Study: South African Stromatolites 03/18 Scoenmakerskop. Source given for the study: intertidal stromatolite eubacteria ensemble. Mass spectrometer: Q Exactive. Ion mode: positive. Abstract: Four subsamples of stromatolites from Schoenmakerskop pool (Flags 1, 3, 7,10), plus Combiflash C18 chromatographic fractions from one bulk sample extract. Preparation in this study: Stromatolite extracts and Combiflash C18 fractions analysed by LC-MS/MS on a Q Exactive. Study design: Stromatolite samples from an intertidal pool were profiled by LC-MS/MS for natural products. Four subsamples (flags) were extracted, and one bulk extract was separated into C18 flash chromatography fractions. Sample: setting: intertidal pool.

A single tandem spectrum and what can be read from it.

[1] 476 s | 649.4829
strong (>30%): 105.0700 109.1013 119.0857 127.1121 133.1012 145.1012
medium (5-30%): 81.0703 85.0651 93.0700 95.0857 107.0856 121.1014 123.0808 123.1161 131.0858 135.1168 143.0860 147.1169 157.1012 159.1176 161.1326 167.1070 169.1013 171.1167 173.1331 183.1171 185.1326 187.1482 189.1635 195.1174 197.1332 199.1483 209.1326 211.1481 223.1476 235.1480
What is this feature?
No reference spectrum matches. Candidate ion formulas, none certain: C42H65O5+, score 0.71; C35H70O8P+, score 0.12. Assuming C42H65O5+: fragments: 235.1480 C18H19+, 223.1476 C17H19+, 211.1481 C16H19+, 209.1326 C16H17+, 199.1483 C15H19+, 197.1332 C15H17+, 195.1174 C15H15+, 189.1635 C14H21+, 187.1482 C14H19+, 185.1326 C14H17+, 183.1171 C14H15+, 173.1331 C13H17+, 171.1167 C13H15+, 169.1013 C13H13+, 167.1070 C10H15O2+, 161.1326 C12H17+, 159.1176 C12H15+, 157.1012 C12H13+, 147.1169 C11H15+, 145.1012 C11H13+, 143.0860 C11H11+, 135.1168 C10H15+, 133.1012 C10H13+, 131.0858 C10H11+, 127.1121 C8H15O+, 123.1161 C9H15+, 123.0808 C8H11O+, 121.1014 C9H13+, 119.0857 C9H11+, 109.1013 C8H13+, 107.0856 C8H11+, 105.0700 C8H9+, 95.0857 C7H11+, 93.0700 C7H9+, 85.0651 C5H9O+, 81.0703 C6H9+.
